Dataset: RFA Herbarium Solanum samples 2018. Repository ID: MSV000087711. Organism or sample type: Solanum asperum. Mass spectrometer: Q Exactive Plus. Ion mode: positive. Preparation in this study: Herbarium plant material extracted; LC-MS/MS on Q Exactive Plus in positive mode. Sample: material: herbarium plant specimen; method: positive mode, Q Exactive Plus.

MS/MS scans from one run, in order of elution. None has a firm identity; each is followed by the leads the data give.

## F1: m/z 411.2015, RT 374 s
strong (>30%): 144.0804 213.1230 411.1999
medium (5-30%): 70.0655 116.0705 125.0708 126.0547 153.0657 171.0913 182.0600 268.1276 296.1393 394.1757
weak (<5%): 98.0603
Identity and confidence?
Losses from the precursor: NH3 to 394.1757. Fragments with one fitting formula: 171.0913 C11H11N2+, 153.0657 C7H9N2O2+, 144.0804 C10H10N+, 126.0547 C6H8NO2+, 125.0708 C6H9N2O+, 116.0705 C5H10NO2+, 98.0603 C5H8NO+, 70.0655 C4H8N+. Tentative formulas, best first: C22H27N4O4+ (86% of fragment height). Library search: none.

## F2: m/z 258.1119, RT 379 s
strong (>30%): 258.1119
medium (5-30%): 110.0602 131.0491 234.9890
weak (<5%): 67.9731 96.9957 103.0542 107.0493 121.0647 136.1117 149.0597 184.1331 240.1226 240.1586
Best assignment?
Ion C15H16NO3+, likely [M+H]+ of C15H15NO3; structure open. Confidence 0.86.
Possible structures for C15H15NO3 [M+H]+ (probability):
  4-[2-[(2-methyl-3-pyridinyl)oxy]ethyl]benzoic acid, Cc1ncccc1OCCc1ccc(C(=O)O)cc1 0.13
  something else 0.87
Peaks:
  258.1119 C15H16NO3+ precursor
  149.0597 C9H9O2+
  131.0491 C9H7O+
  121.0647 C8H9O+
  110.0602 C6H8NO+
  107.0493 C7H7O+
  103.0542 C8H7+

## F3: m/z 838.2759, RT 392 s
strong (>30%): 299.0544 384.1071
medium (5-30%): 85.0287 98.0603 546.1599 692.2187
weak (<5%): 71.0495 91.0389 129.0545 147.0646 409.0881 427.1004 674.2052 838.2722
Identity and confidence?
Losses from the precursor: C6H10O4 to 692.2187. Fragments with one fitting formula: 98.0603 C5H8NO+, 85.0287 C4H5O2+. No confident formula. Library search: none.
